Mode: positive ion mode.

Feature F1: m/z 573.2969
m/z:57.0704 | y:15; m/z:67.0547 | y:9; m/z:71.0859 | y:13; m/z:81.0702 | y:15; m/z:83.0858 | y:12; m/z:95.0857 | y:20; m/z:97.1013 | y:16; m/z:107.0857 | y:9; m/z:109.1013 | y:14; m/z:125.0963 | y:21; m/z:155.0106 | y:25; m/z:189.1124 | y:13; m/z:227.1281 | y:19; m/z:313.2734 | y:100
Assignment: Best ion formula, uncertain: C30H47NaO7P+. Another ion of the same compound would help confirm this. (p = 0.64). Retention time: 5.0 min.
Assigned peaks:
- 57.0704 C4H9+
- 67.0547 C5H7+
- 71.0859 C5H11+
- 81.0702 C6H9+
- 83.0858 C6H11+
- 95.0857 C7H11+
- 97.1013 C7H13+
- 107.0857 C8H11+
- 109.1013 C8H13+
- 189.1124 C9H17O4+
- 227.1281 C12H19O4+
- 313.2734 C19H37O3+

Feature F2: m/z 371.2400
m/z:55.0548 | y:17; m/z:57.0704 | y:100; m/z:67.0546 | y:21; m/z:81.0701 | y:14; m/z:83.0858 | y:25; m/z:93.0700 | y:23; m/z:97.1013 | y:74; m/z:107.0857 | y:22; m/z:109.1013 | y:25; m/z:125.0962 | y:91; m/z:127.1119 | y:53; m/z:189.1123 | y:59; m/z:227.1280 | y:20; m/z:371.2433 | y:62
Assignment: Best ion formula, uncertain: C20H35O6+. (p = 0.88). Retention time: 5.0 min.
Assigned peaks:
- 55.0548 C4H7+
- 57.0704 C4H9+
- 67.0546 C5H7+
- 81.0701 C6H9+
- 83.0858 C6H11+
- 93.0700 C7H9+
- 97.1013 C7H13+
- 107.0857 C8H11+
- 109.1013 C8H13+
- 127.1119 C8H15O+
- 189.1123 C9H17O4+ loss of C11H18O2
- 227.1280 C12H19O4+ loss of C8H16O2
- 371.2433 precursor

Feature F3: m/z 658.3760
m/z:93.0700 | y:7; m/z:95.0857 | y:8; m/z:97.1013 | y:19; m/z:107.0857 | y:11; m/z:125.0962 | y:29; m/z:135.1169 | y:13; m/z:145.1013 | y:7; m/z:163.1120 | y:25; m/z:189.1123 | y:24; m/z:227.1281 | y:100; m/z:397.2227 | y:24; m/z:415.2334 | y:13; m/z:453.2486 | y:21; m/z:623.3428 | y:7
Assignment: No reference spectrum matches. No formula scored well. Small ions: 163.1120 C11H15O+, 145.1013 C11H13+, 135.1169 C10H15+, 107.0857 C8H11+, 97.1013 C7H13+, 95.0857 C7H11+, 93.0700 C7H9+. Retention time: 5.0 min.

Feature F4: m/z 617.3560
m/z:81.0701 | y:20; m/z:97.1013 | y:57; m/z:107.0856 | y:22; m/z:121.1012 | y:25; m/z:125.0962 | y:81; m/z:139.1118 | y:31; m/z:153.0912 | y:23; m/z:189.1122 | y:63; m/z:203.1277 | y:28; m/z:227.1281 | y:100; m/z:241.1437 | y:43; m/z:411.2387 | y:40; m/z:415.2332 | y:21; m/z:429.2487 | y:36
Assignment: Best ion formula, uncertain: C31H53O12+. Retention time: 4.9 min.
Assigned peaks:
- 81.0701 C6H9+
- 97.1013 C7H13+
- 107.0856 C8H11+
- 139.1118 C9H15O+
- 153.0912 C9H13O2+
- 189.1122 C9H17O4+
- 203.1277 C10H19O4+
- 227.1281 C12H19O4+
- 241.1437 C13H21O4+
- 411.2387 C22H35O7+
- 415.2332 C21H35O8+
- 429.2487 C22H37O8+ loss of C9H16O4

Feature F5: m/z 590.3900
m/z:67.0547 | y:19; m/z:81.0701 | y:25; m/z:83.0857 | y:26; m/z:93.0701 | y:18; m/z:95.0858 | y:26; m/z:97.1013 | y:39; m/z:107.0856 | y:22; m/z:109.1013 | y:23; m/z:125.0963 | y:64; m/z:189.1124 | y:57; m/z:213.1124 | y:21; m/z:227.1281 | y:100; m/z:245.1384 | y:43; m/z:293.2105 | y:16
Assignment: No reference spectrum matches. Ranked ion formulas (unconfirmed): C30H56NO10+ (100% of fragment height). If C30H56NO10+: fragments: 293.2105 C18H29O3+, 245.1384 C12H21O5+, 227.1281 C12H19O4+, 213.1124 C11H17O4+, 189.1124 C9H17O4+, 109.1013 C8H13+, 107.0856 C8H11+, 97.1013 C7H13+, 95.0858 C7H11+, 93.0701 C7H9+, 83.0857 C6H11+, 81.0701 C6H9+, 67.0547 C5H7+. Retention time: 5.0 min.

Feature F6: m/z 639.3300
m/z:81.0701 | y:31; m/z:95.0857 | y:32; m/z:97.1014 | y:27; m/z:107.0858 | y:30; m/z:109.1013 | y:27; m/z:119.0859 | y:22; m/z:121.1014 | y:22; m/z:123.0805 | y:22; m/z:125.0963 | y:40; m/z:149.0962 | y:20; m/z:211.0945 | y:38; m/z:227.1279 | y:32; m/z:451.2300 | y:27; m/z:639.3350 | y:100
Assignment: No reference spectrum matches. No formula scored well. Small ions: 149.0962 C10H13O+, 119.0859 C9H11+, 109.1013 C8H13+, 107.0858 C8H11+, 97.1014 C7H13+, 95.0857 C7H11+, 81.0701 C6H9+. Retention time: 5.0 min.

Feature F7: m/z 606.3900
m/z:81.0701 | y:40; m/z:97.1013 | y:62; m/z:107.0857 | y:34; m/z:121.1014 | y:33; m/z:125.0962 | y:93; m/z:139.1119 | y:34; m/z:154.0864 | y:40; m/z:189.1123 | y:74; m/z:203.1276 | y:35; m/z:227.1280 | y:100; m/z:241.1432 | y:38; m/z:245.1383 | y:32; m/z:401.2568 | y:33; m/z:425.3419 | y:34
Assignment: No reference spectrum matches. Ranked ion formulas (unconfirmed): C36H52N3O5+ (92% of fragment height). Small ions: 154.0864 C8H12NO2+, 139.1119 C9H15O+, 107.0857 C8H11+, 97.1013 C7H13+, 81.0701 C6H9+. Retention time: 4.9 min.

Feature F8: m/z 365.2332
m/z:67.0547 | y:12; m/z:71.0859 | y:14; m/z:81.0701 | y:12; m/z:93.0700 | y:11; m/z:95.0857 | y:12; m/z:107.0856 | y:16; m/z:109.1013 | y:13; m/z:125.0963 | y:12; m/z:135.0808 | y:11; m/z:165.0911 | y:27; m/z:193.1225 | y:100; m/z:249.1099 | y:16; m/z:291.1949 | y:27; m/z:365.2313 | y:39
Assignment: Ion C21H33O5+, likely [M+H]+ of C21H32O5; structure open. A better scan would help confirm this. (p = 0.83). Retention time: 5.0 min.
Assigned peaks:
- 67.0547 C5H7+
- 71.0859 C5H11+
- 81.0701 C6H9+
- 93.0700 C7H9+
- 95.0857 C7H11+
- 107.0856 C8H11+
- 109.1013 C8H13+
- 165.0911 C10H13O2+
- 193.1225 C12H17O2+ loss of C9H16O3
- 291.1949 C18H27O3+ loss of C3H6O2
- 365.2313 precursor
Candidates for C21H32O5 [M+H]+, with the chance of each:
- CC(C)=CCC(O)C1(O)C(O)=C(C(=O)CC(C)C)C(=O)C1CC=C(C)C 20%
- CCC(C)C(=O)C1=C(O)C(O)(C(O)CC=C(C)C)C(CC=C(C)C)C1=O 10%
- CC(C)=CCC1=C(O)C(O)(CCC(C)C)C(=O)C(C(=O)CC(C)C)=C1O 3%
- not listed 67%

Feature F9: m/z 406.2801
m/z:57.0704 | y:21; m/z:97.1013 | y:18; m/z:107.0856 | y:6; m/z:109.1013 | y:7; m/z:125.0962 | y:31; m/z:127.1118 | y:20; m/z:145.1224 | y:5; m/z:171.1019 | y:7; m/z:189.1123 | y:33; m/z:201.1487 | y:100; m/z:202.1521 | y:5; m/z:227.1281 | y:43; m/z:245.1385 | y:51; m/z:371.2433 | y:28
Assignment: Best ion formula, uncertain: C20H40NO7+. Retention time: 5.0 min.
Assigned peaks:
- 57.0704 C4H9+
- 97.1013 C7H13+
- 107.0856 C8H11+
- 109.1013 C8H13+
- 127.1118 C8H15O+
- 145.1224 C8H17O2+
- 171.1019 C9H15O3+
- 189.1123 C9H17O4+
- 201.1487 C11H21O3+
- 245.1385 C12H21O5+ loss of C8H19NO2
- 371.2433 C20H35O6+ loss of H2O + NH3

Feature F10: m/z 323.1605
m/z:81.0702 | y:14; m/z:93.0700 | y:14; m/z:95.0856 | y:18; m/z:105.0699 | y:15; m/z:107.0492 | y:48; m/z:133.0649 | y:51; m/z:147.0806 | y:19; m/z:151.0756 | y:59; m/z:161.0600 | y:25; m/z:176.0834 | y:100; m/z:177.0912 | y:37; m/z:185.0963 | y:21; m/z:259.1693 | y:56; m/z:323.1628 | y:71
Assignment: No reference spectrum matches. No formula scored well. Small ions: 107.0492 C7H7O+, 105.0699 C8H9+, 95.0856 C7H11+, 93.0700 C7H9+, 81.0702 C6H9+. Retention time: 4.9 min.

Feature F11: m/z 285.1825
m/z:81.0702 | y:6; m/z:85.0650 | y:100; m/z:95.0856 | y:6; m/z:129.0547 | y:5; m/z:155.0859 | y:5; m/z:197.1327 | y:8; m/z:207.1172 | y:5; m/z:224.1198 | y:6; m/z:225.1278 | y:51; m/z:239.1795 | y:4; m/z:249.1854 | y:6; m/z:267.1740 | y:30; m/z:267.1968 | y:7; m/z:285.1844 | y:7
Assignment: Best ion formula, uncertain: C19H25O2+. (p = 0.79). Retention time: 5.0 min.
Assigned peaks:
- 81.0702 C6H9+
- 85.0650 C5H9O+
- 95.0856 C7H11+ loss of C12H14O2
- 155.0859 C12H11+ loss of C7H14O2
- 197.1327 C15H17+ loss of C4H8O2
- 207.1172 C16H15+ loss of C3H10O2
- 225.1278 C16H17O+ loss of C3H8O
- 267.1740 C19H23O+ loss of H2O
- 285.1844 precursor

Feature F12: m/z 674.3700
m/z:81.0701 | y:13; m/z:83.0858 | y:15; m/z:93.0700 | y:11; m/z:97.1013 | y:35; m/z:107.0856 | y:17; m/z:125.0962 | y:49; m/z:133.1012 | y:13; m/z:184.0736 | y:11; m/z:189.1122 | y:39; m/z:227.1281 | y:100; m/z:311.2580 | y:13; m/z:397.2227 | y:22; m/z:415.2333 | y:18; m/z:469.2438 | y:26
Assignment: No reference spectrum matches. Ranked ion formulas (unconfirmed): C40H52NO8+ (100% of fragment height). Small ions: 107.0856 C8H11+, 97.1013 C7H13+, 93.0700 C7H9+, 83.0858 C6H11+, 81.0701 C6H9+. Retention time: 4.9 min.

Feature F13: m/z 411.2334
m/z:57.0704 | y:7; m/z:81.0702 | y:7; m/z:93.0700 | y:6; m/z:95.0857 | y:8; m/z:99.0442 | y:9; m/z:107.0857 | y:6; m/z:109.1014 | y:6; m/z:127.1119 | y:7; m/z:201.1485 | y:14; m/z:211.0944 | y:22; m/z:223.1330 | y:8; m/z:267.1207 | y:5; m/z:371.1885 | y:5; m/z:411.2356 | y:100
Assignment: Best ion formula, uncertain: C20H36NaO7+. Retention time: 5.0 min.
Assigned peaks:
- 57.0704 C4H9+
- 81.0702 C6H9+
- 93.0700 C7H9+
- 95.0857 C7H11+
- 99.0442 C5H7O2+
- 107.0857 C8H11+
- 109.1014 C8H13+
- 127.1119 C8H15O+
- 201.1485 C11H21O3+
- 211.0944 C9H16NaO4+
- 223.1330 C13H19O3+ loss of C7H17NaO4
- 267.1207 C12H20NaO5+ loss of C8H16O2
- 411.2356 precursor

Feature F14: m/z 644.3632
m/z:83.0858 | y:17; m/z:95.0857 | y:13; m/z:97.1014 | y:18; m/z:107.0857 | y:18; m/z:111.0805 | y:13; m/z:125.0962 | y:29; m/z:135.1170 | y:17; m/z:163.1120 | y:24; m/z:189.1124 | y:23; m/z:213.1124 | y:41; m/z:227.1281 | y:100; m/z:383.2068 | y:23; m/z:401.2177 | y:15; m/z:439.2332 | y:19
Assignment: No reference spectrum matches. Ranked ion formulas (unconfirmed): C32H54NO12+ (100% of fragment height). If right, neutral C32H50O12, [M+NH4]+. If C32H54NO12+: main product ions: 439.2332 C23H35O8+, 401.2177 C20H33O8+, 383.2068 C20H31O7+, 227.1281 C12H19O4+, 213.1124 C11H17O4+, 189.1124 C9H17O4+, 163.1120 C11H15O+, 135.1170 C10H15+, 111.0805 C7H11O+, 107.0857 C8H11+, 97.1014 C7H13+, 95.0857 C7H11+, 83.0858 C6H11+. Retention time: 4.9 min.

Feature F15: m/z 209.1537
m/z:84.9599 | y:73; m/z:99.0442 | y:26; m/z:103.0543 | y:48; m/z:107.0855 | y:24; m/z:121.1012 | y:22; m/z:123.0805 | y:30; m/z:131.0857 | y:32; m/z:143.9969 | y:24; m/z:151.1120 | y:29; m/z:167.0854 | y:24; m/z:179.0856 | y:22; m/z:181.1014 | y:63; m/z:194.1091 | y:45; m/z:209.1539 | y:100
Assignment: Ion C13H21O2+, likely [M+H]+ of C13H20O2; structure open. (p = 0.85). Retention time: 5.0 min.
Assigned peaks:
- 99.0442 C5H7O2+ loss of C8H14
- 103.0543 C8H7+ loss of C5H14O2
- 107.0855 C8H11+ loss of C5H10O2
- 131.0857 C10H11+ loss of C3H10O2
- 151.1120 C10H15O+ loss of C3H6O
- 209.1539 precursor

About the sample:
Species: Homo sapiens
Acquired on: Q Exactive
Sample: material: oral cavity; extract: ethanol-water (9:1); method: C18 positive ESI, Q Exactive; clinical group: healthy
Study: Amerindians UrbanizationGradient
